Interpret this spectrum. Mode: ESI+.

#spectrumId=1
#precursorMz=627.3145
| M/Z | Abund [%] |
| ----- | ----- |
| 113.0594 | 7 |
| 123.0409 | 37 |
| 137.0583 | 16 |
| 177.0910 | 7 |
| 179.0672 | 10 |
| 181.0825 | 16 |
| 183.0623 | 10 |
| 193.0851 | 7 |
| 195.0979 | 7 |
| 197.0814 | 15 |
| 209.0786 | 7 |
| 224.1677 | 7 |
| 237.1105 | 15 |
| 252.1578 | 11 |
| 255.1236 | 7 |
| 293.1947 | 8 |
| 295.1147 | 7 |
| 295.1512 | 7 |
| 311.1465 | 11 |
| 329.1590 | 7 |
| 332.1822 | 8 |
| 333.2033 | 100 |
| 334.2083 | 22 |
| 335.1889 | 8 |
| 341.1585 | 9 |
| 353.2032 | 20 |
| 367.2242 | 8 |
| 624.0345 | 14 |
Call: Tentative composition C33H48NaO10+. Eluted at 4.9 min.
Annotated peaks: 113.0594 C6H9O2+ | 177.0910 C11H13O2+ | 179.0672 C8H12NaO3+ | 181.0825 C8H14NaO3+ | 183.0623 C7H12NaO4+ | 193.0851 C11H13O3+ | 197.0814 C10H13O4+ | 209.0786 C9H14NaO4+ | 293.1947 C14H29O6+ | 295.1147 C13H20NaO6+ | 295.1512 C14H24NaO5+ | 311.1465 C14H24NaO6+ | 329.1590 C16H25O7+ | 333.2033 C18H30NaO4+ | 341.1585 C17H25O7+ | 367.2242 C22H32NaO3+

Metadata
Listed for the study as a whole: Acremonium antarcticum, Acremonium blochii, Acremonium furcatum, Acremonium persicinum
MS platform: impact HD
Preparation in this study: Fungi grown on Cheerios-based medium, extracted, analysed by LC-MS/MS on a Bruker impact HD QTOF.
This injection: method: LC-MS/MS, Bruker impact HD; medium: Cheerios-based medium
Study: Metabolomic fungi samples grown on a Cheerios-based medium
Keywords: Metabolomic, fungi, Microbes, Cheerios
Repository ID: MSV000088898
